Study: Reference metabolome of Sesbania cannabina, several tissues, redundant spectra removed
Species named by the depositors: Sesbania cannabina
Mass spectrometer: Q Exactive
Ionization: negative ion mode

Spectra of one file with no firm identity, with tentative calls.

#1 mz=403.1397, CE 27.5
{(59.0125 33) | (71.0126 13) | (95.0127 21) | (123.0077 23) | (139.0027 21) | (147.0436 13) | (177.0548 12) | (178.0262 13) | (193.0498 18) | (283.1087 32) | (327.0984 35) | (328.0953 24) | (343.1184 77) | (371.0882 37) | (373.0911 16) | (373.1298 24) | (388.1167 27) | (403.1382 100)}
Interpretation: Precursor loses CH2O to 373.1298, C2H4O2 to 343.1184. No confident formula. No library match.

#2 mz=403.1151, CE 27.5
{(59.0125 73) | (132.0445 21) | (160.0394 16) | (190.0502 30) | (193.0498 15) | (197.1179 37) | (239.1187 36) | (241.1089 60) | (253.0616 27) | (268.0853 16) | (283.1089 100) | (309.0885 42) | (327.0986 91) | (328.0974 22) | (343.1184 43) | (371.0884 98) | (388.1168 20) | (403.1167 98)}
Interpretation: Best ion formula, uncertain: C19H19N2O8-. Confidence 0.63.
Fragment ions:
- 190.0502: C10H8NO3-
- 193.0498: C10H9O4-
- 239.1187: C15H15N2O-
- 253.0616: C14H9N2O3-
- 268.0853: C15H12N2O3-•
- 283.1089: C16H15N2O3-
- 309.0885: C17H13N2O4- (C2H6O4 lost)
- 327.0986: C17H15N2O5- (C2H4O3 lost)
- 371.0884: C18H15N2O7- (CH4O lost)
- 403.1167: precursor

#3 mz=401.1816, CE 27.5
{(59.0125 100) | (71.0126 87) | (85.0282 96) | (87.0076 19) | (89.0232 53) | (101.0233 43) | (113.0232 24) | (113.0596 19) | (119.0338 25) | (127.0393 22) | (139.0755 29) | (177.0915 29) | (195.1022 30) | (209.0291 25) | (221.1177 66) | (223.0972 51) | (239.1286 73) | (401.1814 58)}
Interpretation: Likely formula C19H30O9 ([M-H]-, ion C19H29O9-).

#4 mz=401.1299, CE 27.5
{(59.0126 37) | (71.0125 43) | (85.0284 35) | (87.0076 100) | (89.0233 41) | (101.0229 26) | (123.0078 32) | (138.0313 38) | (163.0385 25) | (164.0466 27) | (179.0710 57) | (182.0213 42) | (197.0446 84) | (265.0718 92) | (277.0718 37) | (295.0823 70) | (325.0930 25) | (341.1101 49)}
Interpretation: Precursor loses C2H4O2 to 341.1101. Low-mass fragments fit 138.0313 C5H4N3O2-. No confident formula. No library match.

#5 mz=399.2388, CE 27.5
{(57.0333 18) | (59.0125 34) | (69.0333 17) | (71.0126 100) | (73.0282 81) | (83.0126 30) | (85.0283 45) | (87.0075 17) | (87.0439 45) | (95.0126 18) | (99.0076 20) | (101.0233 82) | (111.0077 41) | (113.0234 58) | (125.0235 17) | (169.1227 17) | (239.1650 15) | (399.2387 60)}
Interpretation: Formula candidates: C22H31N4O3- (100% of fragment height). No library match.

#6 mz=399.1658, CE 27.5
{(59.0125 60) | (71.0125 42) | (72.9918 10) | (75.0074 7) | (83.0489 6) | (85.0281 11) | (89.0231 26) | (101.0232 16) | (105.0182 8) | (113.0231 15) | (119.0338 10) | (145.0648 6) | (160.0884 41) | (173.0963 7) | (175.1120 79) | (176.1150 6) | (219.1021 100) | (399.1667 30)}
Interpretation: Precursor loses C6H12O6 to 219.1021. Low-mass fragments fit 160.0884 C9H10N3-. No confident formula. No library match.

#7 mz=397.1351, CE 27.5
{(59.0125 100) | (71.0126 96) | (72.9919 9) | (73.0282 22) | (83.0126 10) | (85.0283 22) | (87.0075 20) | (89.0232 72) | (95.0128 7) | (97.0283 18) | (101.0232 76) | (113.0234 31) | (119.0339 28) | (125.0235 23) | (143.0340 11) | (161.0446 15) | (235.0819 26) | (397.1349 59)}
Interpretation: Precursor loses C6H10O5 to 235.0819. Formula candidates: C16H21N4O8- (97% of fragment height). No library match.

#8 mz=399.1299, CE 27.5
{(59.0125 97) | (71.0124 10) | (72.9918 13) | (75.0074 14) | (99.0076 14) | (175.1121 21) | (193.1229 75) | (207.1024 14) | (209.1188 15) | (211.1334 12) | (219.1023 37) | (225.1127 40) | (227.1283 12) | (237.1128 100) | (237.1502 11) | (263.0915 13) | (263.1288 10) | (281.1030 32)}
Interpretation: Best ion formula, uncertain: C18H23O10-. Confidence 0.61.
Fragment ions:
- 175.1121: C12H15O-
- 193.1229: C12H17O2-
- 207.1024: C12H15O3-
- 209.1188: C12H17O3-
- 211.1334: C12H19O3-
- 219.1023: C13H15O3-
- 225.1127: C12H17O4-
- 227.1283: C12H19O4-
- 237.1128: C13H17O4-
- 237.1502: C14H21O3-
- 263.1288: C15H19O4-
- 281.1030: C14H17O6-

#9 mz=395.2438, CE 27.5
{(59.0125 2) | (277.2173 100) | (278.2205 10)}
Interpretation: Best ion formula, uncertain: C22H35O6-. Confidence 0.78.
Fragment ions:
- 277.2173: C18H29O2-

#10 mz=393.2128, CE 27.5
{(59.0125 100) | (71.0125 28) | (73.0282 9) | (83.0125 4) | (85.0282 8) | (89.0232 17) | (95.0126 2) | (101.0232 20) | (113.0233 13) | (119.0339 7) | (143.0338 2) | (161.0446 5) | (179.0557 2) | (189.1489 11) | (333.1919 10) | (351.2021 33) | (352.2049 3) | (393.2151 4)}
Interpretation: Precursor loses C2H2O to 351.2021, C2H4O2 to 333.1919. No confident formula. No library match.

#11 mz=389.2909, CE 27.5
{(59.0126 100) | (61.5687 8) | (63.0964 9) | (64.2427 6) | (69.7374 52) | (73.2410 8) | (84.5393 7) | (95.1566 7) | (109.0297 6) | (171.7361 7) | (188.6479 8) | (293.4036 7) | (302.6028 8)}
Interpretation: Best ion formula, uncertain: C21H41O6-.

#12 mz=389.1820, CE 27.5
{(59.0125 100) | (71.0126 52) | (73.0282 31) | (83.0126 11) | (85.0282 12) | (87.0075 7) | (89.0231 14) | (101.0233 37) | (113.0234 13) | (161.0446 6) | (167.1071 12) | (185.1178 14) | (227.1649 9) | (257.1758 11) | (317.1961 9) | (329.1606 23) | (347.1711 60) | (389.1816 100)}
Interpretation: Precursor loses C2H2O to 347.1711, C2H4O2 to 329.1606. No confident formula. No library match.

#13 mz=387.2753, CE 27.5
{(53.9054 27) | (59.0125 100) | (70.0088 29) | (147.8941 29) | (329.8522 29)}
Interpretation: Best ion formula, uncertain: C21H39O6-. Much of the strong signal is not assigned to this ion.

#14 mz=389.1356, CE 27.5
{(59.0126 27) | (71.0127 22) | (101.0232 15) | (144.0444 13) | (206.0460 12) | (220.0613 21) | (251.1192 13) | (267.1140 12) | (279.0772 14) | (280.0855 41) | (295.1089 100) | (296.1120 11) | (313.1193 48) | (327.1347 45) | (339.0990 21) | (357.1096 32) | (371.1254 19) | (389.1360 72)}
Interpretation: Precursor loses H2O to 371.1254, CH4O to 357.1096. No confident formula. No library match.

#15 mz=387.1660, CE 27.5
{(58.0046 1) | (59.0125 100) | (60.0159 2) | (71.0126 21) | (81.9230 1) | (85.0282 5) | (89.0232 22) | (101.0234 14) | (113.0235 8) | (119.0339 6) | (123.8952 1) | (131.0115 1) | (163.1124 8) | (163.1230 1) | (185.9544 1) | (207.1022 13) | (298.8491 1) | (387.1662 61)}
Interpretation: Best ion formula, uncertain: C18H27O9-. The call may need more than this one scan.
